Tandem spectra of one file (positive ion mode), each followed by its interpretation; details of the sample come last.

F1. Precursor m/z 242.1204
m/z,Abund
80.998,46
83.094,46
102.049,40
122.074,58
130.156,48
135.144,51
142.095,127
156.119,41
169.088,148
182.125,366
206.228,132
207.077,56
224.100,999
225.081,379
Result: Ion formula probably C12H20NO2S+. A better scan would help confirm this. Much of the strong signal is not assigned to this ion. tR 696 s.

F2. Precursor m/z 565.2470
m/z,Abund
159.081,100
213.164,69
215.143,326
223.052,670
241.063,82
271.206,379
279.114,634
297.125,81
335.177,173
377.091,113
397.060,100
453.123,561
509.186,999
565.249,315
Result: Ion formula probably C29H43O7P2+. Confidence 0.58. tR 722 s.
Peak formulas, by exact mass: 565.249: C29H43O7P2+ precursor; 509.186: C25H35O7P2+ (loss of C4H8); 453.123: C21H27O7P2+; 397.060: C17H19O7P2+; 377.091: C15H23O7P2+; 335.177: C19H28O3P+; 297.125: C15H22O4P+; 279.114: C15H20O3P+; 271.206: C19H27O+; 241.063: C11H14O4P+; 223.052: C11H12O3P+; 215.143: C15H19O+; 213.164: C16H21+; 159.081: C11H11O+

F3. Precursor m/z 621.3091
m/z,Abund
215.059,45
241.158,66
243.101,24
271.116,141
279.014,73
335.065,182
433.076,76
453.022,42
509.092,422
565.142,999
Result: The ion is C33H51O7P2+. A better scan would help confirm this. Much of the strong signal is not assigned to this ion. tR 729 s.

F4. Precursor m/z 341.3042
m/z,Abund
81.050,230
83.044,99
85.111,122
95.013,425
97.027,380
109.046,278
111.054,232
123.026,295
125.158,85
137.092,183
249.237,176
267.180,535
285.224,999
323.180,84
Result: The ion is C21H41O3+. A better scan would help confirm this. Much of the strong signal is not assigned to this ion. tR 707 s.

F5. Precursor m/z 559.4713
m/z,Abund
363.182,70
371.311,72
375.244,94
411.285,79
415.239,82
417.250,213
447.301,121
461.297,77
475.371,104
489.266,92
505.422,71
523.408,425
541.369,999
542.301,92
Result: Ion formula probably C36H63O4+. A better scan would help confirm this. Much of the strong signal is not assigned to this ion. tR 695 s.

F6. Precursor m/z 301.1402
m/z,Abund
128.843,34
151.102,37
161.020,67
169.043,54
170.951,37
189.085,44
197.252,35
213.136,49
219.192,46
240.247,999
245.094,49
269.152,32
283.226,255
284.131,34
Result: The ion is C16H22NaO4+. This ion alone may not settle the call. tR 691 s.

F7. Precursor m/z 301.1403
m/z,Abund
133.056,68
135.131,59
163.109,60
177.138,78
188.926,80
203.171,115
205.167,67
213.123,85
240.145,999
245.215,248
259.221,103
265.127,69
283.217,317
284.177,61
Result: The ion is C16H22NaO4+. A better scan would help confirm this. tR 717 s.

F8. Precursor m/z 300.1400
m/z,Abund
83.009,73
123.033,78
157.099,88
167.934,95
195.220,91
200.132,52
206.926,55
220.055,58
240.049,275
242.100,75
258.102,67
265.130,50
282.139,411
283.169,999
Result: Ion formula probably C10H18N7O4+. A better scan would help confirm this. tR 706 s.

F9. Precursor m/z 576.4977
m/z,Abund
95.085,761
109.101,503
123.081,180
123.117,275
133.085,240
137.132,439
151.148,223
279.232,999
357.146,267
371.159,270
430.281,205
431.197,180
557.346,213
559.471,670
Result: Ion formula probably C36H66NO4+. Confidence 0.85. tR 686 s.
Peak formulas, by exact mass: 559.471: C36H63O4+ (loss of NH3); 279.232: C18H31O2+; 151.148: C11H19+; 137.132: C10H17+; 123.117: C9H15+; 123.081: C8H11O+; 109.101: C8H13+; 95.085: C7H11+

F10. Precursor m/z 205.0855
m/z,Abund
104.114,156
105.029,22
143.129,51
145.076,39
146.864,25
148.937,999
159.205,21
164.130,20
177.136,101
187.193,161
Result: Ion formula probably C12H13O3+. A better scan would help confirm this. Much of the strong signal is not assigned to this ion. tR 705 s.

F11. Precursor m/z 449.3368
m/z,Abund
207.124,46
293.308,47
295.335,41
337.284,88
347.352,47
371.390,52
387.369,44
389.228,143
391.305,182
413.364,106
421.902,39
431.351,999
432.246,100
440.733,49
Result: Ion formula probably C26H45N2O4+. A better scan would help confirm this. Much of the strong signal is not assigned to this ion. tR 690 s.

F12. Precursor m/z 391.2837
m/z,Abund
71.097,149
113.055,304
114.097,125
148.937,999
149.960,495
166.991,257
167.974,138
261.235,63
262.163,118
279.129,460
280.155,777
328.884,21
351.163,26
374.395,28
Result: Ion formula probably C24H39O4+. A better scan would help confirm this. Much of the strong signal is not assigned to this ion. tR 686 s.

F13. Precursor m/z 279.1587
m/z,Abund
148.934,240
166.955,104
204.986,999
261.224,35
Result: Ion formula probably C16H23O4+. Much of the strong signal is not assigned to this ion. tR 702 s.

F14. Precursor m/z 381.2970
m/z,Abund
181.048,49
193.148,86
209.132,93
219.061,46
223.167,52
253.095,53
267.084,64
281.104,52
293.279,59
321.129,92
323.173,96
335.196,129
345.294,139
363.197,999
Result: Ion formula probably C21H42NaO4+. This ion alone may not settle the call. Much of the strong signal is not assigned to this ion. tR 702 s.

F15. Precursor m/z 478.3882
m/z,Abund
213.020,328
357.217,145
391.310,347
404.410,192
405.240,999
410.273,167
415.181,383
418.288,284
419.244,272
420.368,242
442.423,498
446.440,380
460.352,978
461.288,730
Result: Ion formula probably C29H52NO4+. Much of the strong signal is not assigned to this ion. tR 706 s.

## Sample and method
Organism or sample type: Homo sapiens
Acquired on: LTQ Velos ETD
Preparation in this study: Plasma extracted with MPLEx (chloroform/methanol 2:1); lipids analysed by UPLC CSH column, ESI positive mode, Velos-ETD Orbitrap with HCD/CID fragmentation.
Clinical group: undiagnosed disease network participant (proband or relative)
Material: blood plasma
Method: LC-MS/MS lipidomics, positive mode
Project: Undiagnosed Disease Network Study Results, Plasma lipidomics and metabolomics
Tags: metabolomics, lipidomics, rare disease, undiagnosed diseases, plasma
